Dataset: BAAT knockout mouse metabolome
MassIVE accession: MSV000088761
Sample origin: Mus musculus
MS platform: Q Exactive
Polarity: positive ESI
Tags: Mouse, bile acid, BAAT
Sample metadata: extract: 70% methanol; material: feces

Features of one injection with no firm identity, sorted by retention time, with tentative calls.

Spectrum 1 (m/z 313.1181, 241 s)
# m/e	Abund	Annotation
118.065	19	C8H8N+
126.055	100	C6H8NO2+
130.065	19	C9H8N+
136.039	12	C7H6NO2+
138.055	32	C7H8NO2+
144.081	9	C10H10N+
146.060	45	C9H8NO+
170.060	12	C11H8NO+
184.060	27	C8H10NO4+
188.071	31	C11H10NO2+
236.091	11	C12H14NO4+
253.118	7
278.102	8
313.117	90	precursor
[M+H]+ of C17H16N2O4; best candidate, uncertain: Calipyridone C, Cc1cc(O)cc(=O)n1C(Cc1c[nH]c2ccccc12)C(=O)O. Estimated probability 0.52.
Candidates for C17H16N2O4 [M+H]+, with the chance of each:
0.52 Calipyridone C, Cc1cc(O)cc(=O)n1C(Cc1c[nH]c2ccccc12)C(=O)O
0.48 other

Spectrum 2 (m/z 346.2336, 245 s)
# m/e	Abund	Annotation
56.050	14	C3H6N+
69.070	10	C5H9+
70.065	11	C4H8N+
72.081	7	C4H10N+
74.060	35	C3H8NO+
84.044	6	C4H6NO+
84.081	6	C5H10N+
86.096	100	C5H12N+
101.071	19	C4H9N2O+
132.102	7	C6H14NO2+
142.122	19	C8H16NO+
187.144	98	C9H19N2O2+
215.138	43	C10H19N2O3+
233.148	10	C10H21N2O4+
Tentatively Thr-Leu-Ile, CCC(C)C(NC(=O)C(CC(C)C)NC(=O)C(N)C(C)O)C(=O)O or a related isomer (C16H31N3O5, [M+H]+). Likely class: Polypeptides. Estimated probability 0.52.
Candidates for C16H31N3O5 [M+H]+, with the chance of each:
0.13 Thr-Ile-Ile, CCC(C)C(NC(=O)C(NC(=O)C(N)C(C)O)C(C)CC)C(=O)O
0.07 Thr-Ile-Leu, CCC(C)C(NC(=O)C(N)C(C)O)C(=O)NC(CC(C)C)C(=O)O
0.05 Thr-Leu-Ile, CCC(C)C(NC(=O)C(CC(C)C)NC(=O)C(N)C(C)O)C(=O)O
0.75 other

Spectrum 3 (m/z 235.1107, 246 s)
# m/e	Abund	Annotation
81.070	40	C6H9+
93.070	69	C7H9+
95.085	51	C7H11+
105.070	42	C8H9+
107.085	100	C8H11+
119.085	89	C9H11+
121.101	48	C9H13+
133.101	48
135.117	40
149.074	46	C5H13N2OS+
158.081	40	C7H12NO3+
175.148	60
217.158	39
235.110	47	precursor
Ion C9H19N2O3S+, likely [M+H]+ of C9H18N2O3S; structure open. This scan alone may not settle the call. Estimated probability 0.86.
Candidates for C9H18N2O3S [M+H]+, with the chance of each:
0.10 CC(O)CC(=O)NCCC(=O)NCCS (in silico)
0.90 other

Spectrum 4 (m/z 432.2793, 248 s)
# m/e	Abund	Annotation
70.065	5
72.081	7
84.081	5
86.096	10
87.044	6	C4H7O2+
89.060	100	C4H9O2+ (*CCOCCO)
133.086	55	C6H13O3+ (*CCOCCOCCO)
177.112	19	C8H17O4+ (*CCOCCOCCOCCO)
221.138	5	C10H21O5+ (*CCOCCOCCOCCOCCO)
415.252	40	C18H39O10+
[M+NH4]+ of C18H38O10, probably Nonaethylene glycol, OCCOCCOCCOCCOCCOCCOCCOCCOCCO. Likely class: Organooxygen compounds. Estimated probability 0.86.
Candidates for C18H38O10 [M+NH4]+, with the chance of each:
0.86 Nonaethylene glycol, OCCOCCOCCOCCOCCOCCOCCOCCOCCO
0.14 other

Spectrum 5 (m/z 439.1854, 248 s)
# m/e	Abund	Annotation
70.065	27	C4H8N+
72.081	44	C4H10N+
84.080	11	C5H10N+
86.096	17	C5H12N+
119.049	11	C8H7O+
147.044	57	C9H7O2+
148.047	13
201.053	65
204.102	26	C12H14NO2+
256.059	55	C14H10NO4+
292.202	14
323.090	42	C19H15O5+
422.160	22	C24H24NO6+
439.185	100	precursor
Ion C24H27N2O6+, likely [M+H]+ of C24H26N2O6; structure open. This scan alone may not settle the call. Estimated probability 0.79.

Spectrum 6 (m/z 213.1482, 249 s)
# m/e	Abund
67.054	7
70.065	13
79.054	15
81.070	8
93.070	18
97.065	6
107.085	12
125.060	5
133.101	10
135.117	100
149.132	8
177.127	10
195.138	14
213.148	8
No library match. No confident formula. Mass differences fit H2O to 195.138. Small ions: 149.132 C11H17+, 135.117 C10H15+, 125.060 C7H9O2+, 107.085 C8H11+, 97.065 C6H9O+, 93.070 C7H9+, 81.070 C6H9+, 79.054 C6H7+, 67.054 C5H7+.

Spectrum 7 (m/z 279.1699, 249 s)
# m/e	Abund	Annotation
86.096	90	C5H12N+
103.054	6	C8H7+
120.081	100	C8H10N+
124.087	4
149.023	7	C8H5O3+
166.086	8	C9H12NO2+
279.171	18	precursor
Tentatively H-Ile-Phe, CCC(C)C(N)C(=O)NC(Cc1ccccc1)C(=O)O or a related isomer (C15H22N2O3, [M+H]+). Likely class: Carboxylic acids and derivatives. Estimated probability 0.62.
Candidates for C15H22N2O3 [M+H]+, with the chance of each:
0.12 H-Leu-Phe-OH, CC(C)CC(N)C(=O)NC(Cc1ccccc1)C(=O)O
0.06 H-Phe-Leu-OH, CC(C)CC(NC(=O)C(N)Cc1ccccc1)C(=O)O
0.05 H-Ile-Phe, CCC(C)C(N)C(=O)NC(Cc1ccccc1)C(=O)O
0.03 Phenylalanylisoleucine, CCC(C)C(NC(=O)C(N)Cc1ccccc1)C(=O)O
0.74 other

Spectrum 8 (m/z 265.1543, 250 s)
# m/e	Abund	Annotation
55.054	12	C4H7+
72.081	100	C4H10N+
120.081	14	C8H10N+
166.086	10	C9H12NO2+
[M+H]+ of C14H20N2O3; probably Valylphenylalanine, CC(C)C(N)C(=O)NC(Cc1ccccc1)C(=O)O or a near isomer. Likely class: Carboxylic acids and derivatives. Estimated probability 0.77.
Candidates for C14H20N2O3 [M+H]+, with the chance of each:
0.77 Valylphenylalanine, CC(C)C(N)C(=O)NC(Cc1ccccc1)C(=O)O
0.23 other
